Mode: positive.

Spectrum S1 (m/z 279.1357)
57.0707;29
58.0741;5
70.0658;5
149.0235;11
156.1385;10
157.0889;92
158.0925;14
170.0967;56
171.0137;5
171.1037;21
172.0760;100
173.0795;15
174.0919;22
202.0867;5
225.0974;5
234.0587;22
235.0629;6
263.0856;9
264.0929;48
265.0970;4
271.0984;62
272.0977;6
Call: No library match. No formula scored well. Small ions: 57.0707 C4H9+. Retention time: 28.2 min.

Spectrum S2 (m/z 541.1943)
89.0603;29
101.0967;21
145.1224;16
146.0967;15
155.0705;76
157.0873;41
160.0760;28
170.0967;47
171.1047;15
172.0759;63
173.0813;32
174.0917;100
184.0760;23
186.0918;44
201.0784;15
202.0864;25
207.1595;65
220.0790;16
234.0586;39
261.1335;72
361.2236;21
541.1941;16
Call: Likely CN(C)c1cccc2c(S(=O)(=O)NCCCNS(=O)(=O)c3cccc4c(N(C)C)cccc34)cccc12 (C27H32N4O4S2, [M+H]+). Retention time: 28.2 min.
Assigned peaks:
101.0967: C6H13O+
145.1224: C8H17O2+
146.0967: C10H12N+
155.0705: C8H11O3+
157.0873: C8H13O3+
160.0760: C10H10NO+
172.0759: C11H10NO+
173.0813: C8H13O4+
186.0918: C12H12NO+
207.1595: C10H23O4+
220.0790: C10H12N4S+•
541.1941: C27H33N4O4S2+ precursor
Candidates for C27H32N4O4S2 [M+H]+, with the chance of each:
CN(C)c1cccc2c(S(=O)(=O)NCCCNS(=O)(=O)c3cccc4c(N(C)C)cccc34)cccc12 0.72
none of these 0.28

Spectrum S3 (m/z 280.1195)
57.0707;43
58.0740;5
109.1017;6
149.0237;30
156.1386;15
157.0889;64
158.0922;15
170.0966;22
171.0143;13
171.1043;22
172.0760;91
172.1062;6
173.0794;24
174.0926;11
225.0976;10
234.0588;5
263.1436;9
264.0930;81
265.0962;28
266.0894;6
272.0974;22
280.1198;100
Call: Best ion formula, uncertain: C14H19N2O2S+. The selected precursor is its M+1 isotope peak. Retention time: 28.2 min.

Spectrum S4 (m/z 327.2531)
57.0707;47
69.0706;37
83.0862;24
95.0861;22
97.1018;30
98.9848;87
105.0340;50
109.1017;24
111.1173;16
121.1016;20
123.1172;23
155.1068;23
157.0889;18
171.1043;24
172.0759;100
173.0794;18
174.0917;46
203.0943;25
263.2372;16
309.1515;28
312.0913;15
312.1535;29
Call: Likely formula C19H34O4 ([M+H]+, ion C19H35O4+). Retention time: 28.2 min.

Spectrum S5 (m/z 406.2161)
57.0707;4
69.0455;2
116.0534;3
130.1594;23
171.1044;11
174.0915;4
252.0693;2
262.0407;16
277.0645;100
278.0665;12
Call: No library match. Ranked ion formulas (unconfirmed): C21H32N3O3S+, score 0.28. Small ions: 130.1594 C8H20N+. Retention time: 28.2 min.

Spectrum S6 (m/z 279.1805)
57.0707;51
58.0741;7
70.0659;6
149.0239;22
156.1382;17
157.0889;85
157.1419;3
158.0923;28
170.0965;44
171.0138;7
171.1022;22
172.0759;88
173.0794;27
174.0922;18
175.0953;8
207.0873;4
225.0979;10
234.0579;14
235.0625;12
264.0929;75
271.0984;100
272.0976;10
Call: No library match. No formula scored well. Small ions: 70.0659 C4H8N+, 57.0707 C4H9+. Retention time: 28.2 min.

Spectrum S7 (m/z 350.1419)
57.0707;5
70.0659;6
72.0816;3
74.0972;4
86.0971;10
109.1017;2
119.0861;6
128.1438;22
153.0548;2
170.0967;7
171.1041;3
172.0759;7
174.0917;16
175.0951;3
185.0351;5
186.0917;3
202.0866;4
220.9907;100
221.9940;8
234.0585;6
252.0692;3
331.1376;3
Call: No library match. Ranked ion formulas (unconfirmed): C18H24NO4S+, score 0.67. Top candidate: [M+H]+ of C18H23NO4S. Under C18H24NO4S+: assigned ions: 234.0585 C12H12NO2S+, 172.0759 C11H10NO+, 128.1438 C8H18N+, 119.0861 C9H11+, 86.0971 C5H12N+, 70.0659 C4H8N+, 57.0707 C4H9+. Retention time: 28.2 min.

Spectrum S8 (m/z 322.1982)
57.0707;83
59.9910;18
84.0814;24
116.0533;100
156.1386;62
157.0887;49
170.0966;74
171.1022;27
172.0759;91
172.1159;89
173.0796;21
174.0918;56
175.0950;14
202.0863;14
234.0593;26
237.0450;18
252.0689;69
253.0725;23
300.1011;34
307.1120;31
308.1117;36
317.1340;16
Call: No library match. Ranked ion formulas (unconfirmed): C15H33NO2PS+, score 0.14. Small ions: 84.0814 C5H10N+, 57.0707 C4H9+. Commonly read as 84.0814 (lysine or pipecolate immonium), though other structures fit. Retention time: 28.2 min.

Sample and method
Source given for the study: environmental samples
Method: amino acid targeted analysis
Material: fracking fluid
Study: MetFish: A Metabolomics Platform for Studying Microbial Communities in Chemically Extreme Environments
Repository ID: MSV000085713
